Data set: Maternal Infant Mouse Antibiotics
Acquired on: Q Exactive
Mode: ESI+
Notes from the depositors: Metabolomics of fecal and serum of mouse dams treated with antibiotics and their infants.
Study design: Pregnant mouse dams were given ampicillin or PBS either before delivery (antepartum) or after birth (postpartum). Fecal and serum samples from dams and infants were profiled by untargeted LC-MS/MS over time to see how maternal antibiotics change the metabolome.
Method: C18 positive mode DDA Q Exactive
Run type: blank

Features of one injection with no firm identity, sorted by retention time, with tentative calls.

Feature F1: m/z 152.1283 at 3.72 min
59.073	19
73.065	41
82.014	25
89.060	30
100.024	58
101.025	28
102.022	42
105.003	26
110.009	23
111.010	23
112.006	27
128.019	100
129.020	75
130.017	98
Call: Ion C6H18NO3+, likely [M+NH4]+ of C6H14O3; structure open. Much of the strong signal is not assigned to this ion.

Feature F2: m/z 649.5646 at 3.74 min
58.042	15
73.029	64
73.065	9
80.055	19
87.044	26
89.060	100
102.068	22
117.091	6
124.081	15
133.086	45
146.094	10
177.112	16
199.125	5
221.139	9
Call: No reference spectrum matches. Tentative formulas, best first: C37H77O8+ (score 0.09, explains 75%). Fragments with one fitting formula: 89.060 C4H9O2+, 87.044 C4H7O2+, 73.029 C3H5O2+. Commonly read as 89.060 (polyethylene glycol unit), though other structures fit.

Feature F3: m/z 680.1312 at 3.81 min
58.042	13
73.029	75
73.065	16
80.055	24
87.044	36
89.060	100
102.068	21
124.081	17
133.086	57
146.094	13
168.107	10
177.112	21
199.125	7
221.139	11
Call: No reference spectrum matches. Formula: undetermined. Fragments with one fitting formula: 89.060 C4H9O2+, 87.044 C4H7O2+, 73.029 C3H5O2+. Commonly read as 89.060 (polyethylene glycol unit), though other structures fit.

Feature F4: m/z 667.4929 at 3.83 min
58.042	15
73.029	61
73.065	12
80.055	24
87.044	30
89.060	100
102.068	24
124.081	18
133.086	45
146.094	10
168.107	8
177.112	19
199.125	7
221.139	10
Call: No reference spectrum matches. Tentative formulas, best first: C35H72O9P+ (score 0.21, explains 86%). Fragments with one fitting formula: 89.060 C4H9O2+, 87.044 C4H7O2+, 73.029 C3H5O2+. Commonly read as 89.060 (polyethylene glycol unit), though other structures fit.

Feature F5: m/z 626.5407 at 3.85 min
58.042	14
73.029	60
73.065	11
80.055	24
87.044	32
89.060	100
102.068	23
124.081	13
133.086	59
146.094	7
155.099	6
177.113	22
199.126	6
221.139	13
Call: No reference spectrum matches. Formula: undetermined. Fragments with one fitting formula: 89.060 C4H9O2+, 87.044 C4H7O2+, 73.029 C3H5O2+. Commonly read as 89.060 (polyethylene glycol unit), though other structures fit.

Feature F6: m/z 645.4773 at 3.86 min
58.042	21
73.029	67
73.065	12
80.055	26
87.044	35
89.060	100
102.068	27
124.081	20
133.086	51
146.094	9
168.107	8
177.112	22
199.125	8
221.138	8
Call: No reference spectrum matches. Formula: undetermined. Fragments with one fitting formula: 89.060 C4H9O2+, 87.044 C4H7O2+, 73.029 C3H5O2+. Commonly read as 89.060 (polyethylene glycol unit), though other structures fit.

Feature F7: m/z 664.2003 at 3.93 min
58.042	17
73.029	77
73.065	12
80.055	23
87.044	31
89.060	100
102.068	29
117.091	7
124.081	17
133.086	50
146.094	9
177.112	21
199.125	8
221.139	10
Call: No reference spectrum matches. Formula: undetermined. Fragments with one fitting formula: 89.060 C4H9O2+, 87.044 C4H7O2+, 73.029 C3H5O2+. Commonly read as 89.060 (polyethylene glycol unit), though other structures fit.

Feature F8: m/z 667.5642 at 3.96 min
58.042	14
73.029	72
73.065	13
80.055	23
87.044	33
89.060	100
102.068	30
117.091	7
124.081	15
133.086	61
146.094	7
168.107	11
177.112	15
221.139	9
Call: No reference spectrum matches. Formula: undetermined. Fragments with one fitting formula: 89.060 C4H9O2+, 87.044 C4H7O2+, 73.029 C3H5O2+. Commonly read as 89.060 (polyethylene glycol unit), though other structures fit.

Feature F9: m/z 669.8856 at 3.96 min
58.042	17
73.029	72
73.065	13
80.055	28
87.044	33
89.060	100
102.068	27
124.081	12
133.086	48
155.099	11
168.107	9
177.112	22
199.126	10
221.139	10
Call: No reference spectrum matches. Formula: undetermined. Fragments with one fitting formula: 89.060 C4H9O2+, 87.044 C4H7O2+, 73.029 C3H5O2+. Commonly read as 89.060 (polyethylene glycol unit), though other structures fit.

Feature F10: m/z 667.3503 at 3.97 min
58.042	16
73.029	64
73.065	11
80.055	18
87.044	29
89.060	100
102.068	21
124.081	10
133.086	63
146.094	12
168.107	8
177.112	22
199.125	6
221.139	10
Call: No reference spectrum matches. Formula: undetermined. Fragments with one fitting formula: 89.060 C4H9O2+, 87.044 C4H7O2+, 73.029 C3H5O2+. Commonly read as 89.060 (polyethylene glycol unit), though other structures fit.

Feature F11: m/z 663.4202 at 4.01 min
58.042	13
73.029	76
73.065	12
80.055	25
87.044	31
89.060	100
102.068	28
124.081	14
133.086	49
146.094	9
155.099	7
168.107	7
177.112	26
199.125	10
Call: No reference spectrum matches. Formula: undetermined. Fragments with one fitting formula: 89.060 C4H9O2+, 87.044 C4H7O2+, 73.029 C3H5O2+. Commonly read as 89.060 (polyethylene glycol unit), though other structures fit.

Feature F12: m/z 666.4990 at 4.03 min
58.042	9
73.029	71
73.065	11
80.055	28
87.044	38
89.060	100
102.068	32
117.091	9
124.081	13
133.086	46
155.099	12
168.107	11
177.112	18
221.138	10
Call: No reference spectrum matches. Formula: undetermined. Fragments with one fitting formula: 89.060 C4H9O2+, 87.044 C4H7O2+, 73.029 C3H5O2+. Commonly read as 89.060 (polyethylene glycol unit), though other structures fit.

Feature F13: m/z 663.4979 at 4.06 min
58.042	12
73.029	71	C3H5O2+
73.065	11	C4H9O+
80.055	25
87.044	25	C4H7O2+
89.060	100
102.068	20
124.081	14
133.086	50
146.094	7
168.107	9
177.112	19
199.125	9
221.138	7
Call: Tentative composition C36H72O8P+. Confidence 0.70.

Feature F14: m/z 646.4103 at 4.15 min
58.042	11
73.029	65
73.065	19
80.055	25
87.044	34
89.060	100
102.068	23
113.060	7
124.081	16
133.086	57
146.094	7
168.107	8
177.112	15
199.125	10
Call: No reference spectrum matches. Tentative formulas, best first: C33H61NO9P+ (score 0.10, explains 84%). Fragments with one fitting formula: 89.060 C4H9O2+, 87.044 C4H7O2+, 73.029 C3H5O2+. Commonly read as 89.060 (polyethylene glycol unit), though other structures fit.

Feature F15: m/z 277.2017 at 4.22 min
57.070	13	C4H9+
64.978	8
73.883	5
80.948	14
81.070	5	C6H9+
90.977	10
123.081	9	C8H11O+
149.024	28
157.050	13
164.930	11
171.138	100	C10H19O2+
172.142	12
213.923	8
219.057	8
Call: Ion C14H29O5+, likely [M+H]+ of C14H28O5; structure open. Likely class: Fatty Acyls. A better scan would help confirm this. Confidence 0.90.
Possible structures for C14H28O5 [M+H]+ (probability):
- 2-[2-(2-hydroxyethoxy)ethoxy]ethyl octanoate, CCCCCCCC(=O)OCCOCCOCCO 0.15
- 2-[2-(2-hydroxyethoxy)ethoxy]ethyl 2-ethylhexanoate, CCCCC(CC)C(=O)OCCOCCOCCO 0.10
- 2-[2-(2-hydroxyethoxy)ethoxy]ethyl 2-propylpentanoate, CCCC(CCC)C(=O)OCCOCCOCCO 0.06
- something else 0.69

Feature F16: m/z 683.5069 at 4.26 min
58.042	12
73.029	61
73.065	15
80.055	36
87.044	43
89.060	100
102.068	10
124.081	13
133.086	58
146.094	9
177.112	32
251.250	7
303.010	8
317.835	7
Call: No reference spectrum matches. Formula: undetermined. Fragments with one fitting formula: 89.060 C4H9O2+, 87.044 C4H7O2+, 73.029 C3H5O2+. Commonly read as 89.060 (polyethylene glycol unit), though other structures fit.

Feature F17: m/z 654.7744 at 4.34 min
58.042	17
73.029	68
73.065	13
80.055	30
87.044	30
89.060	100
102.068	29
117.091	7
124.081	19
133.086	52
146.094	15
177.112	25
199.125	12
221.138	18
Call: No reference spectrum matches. Formula: undetermined. Fragments with one fitting formula: 89.060 C4H9O2+, 87.044 C4H7O2+, 73.029 C3H5O2+. Commonly read as 89.060 (polyethylene glycol unit), though other structures fit.

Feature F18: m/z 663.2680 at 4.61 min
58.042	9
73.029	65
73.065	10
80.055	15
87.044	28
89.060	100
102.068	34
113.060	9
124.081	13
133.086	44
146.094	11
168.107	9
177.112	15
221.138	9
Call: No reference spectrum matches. Tentative formulas, best first: C33H43O14+ (score 0.19, explains 77%). Fragments with one fitting formula: 89.060 C4H9O2+, 87.044 C4H7O2+, 73.029 C3H5O2+. Commonly read as 89.060 (polyethylene glycol unit), though other structures fit.

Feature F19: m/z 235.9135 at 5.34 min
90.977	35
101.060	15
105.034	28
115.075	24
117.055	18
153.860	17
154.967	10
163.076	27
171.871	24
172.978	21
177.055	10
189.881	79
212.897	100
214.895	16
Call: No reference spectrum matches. Formula: undetermined.

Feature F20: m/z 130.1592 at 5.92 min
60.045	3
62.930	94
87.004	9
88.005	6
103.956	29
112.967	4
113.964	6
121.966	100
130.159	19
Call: Tentative composition C8H20N+. Much of the strong signal is not assigned to this ion.

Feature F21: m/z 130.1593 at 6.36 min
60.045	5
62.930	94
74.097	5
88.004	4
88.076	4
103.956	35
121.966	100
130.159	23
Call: Tentative composition C8H20N+. Much of the strong signal is not assigned to this ion.

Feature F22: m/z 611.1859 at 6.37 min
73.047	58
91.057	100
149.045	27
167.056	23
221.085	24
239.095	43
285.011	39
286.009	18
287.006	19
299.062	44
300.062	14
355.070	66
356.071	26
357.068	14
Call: Likely siloxane background ion. Confidence 0.95.

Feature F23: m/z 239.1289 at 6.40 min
59.050	58	C3H7O+
73.029	14	C3H5O2+
89.060	34	C4H9O2+
90.977	36
100.112	22
105.034	88	C7H5O+
123.081	15	C8H11O+
133.086	12	C6H13O3+
135.117	14	C10H15+
146.061	32
147.068	29
163.076	100	C10H11O2+
164.079	14
167.155	12
Call: Ion C13H19O4+, likely [M+H]+ of C13H18O4; structure open. Confidence 0.89.

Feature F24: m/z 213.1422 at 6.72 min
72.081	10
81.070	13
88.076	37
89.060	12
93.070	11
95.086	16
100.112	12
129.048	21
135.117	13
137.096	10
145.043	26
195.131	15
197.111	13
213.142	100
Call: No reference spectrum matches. Formula: undetermined. Neutral losses: H2O to 195.131. Fragments with one fitting formula: 135.117 C10H15+, 100.112 C6H14N+, 95.086 C7H11+, 93.070 C7H9+, 81.070 C6H9+, 72.081 C4H10N+.

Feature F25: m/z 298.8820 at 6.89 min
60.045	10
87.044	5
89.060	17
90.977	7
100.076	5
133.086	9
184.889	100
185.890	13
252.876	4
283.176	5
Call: Likely inorganic or metal-containing ion. Confidence 0.80.

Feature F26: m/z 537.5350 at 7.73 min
142.952	3
240.275	3
281.295	35	C18H37N2+
282.279	100	C18H36NO+
283.283	15
299.306	21	C18H39N2O+
300.310	3
326.985	3
356.760	4
382.990	3
506.520	4
Call: [M+H]+ of C34H68N2O2; a weak lead is N-[2-(hexadecanoylamino)ethyl]hexadecanamide, CCCCCCCCCCCCCCCC(=O)NCCNC(=O)CCCCCCCCCCCCCCC or something close to it. Likely class: Fatty Acyls. Confidence 0.67.
Possible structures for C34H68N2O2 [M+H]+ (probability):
- N-[2-(hexadecanoylamino)ethyl]hexadecanamide, CCCCCCCCCCCCCCCC(=O)NCCNC(=O)CCCCCCCCCCCCCCC 0.67
- something else 0.33

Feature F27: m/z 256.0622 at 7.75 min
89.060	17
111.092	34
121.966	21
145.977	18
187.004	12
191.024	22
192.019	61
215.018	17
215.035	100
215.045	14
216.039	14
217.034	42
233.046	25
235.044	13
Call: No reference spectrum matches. Formula: undetermined. Fragments with one fitting formula: 89.060 C4H9O2+. Commonly read as 89.060 (polyethylene glycol unit), though other structures fit.

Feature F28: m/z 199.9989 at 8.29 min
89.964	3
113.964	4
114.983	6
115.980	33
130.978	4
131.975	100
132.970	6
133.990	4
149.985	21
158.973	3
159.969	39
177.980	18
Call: Likely inorganic or metal-containing ion. Confidence 0.80.

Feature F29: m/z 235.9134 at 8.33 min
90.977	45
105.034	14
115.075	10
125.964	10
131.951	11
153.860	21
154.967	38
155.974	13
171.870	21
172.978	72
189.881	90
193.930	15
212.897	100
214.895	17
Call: Likely inorganic or metal-containing ion. Confidence 0.80.

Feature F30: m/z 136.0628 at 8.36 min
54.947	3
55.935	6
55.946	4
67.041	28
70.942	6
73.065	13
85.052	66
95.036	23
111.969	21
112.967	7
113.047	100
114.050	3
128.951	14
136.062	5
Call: Tentative composition C5H6N5+. The call may need more than this one scan. Much of the strong signal is not assigned to this ion.

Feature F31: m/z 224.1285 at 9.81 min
58.066	9	C3H8N+
60.081	8	C3H10N+
79.054	12	C6H7+
93.070	34	C7H9+
105.034	7	C7H5O+
113.964	23
121.065	21	C8H9O+
141.959	22
155.975	12
159.969	15
165.055	39	C9H9O3+
177.956	8
200.973	11
224.128	100	C12H18NO3+ precursor
Call: Tentative composition C12H18NO3+. Confidence 0.85.
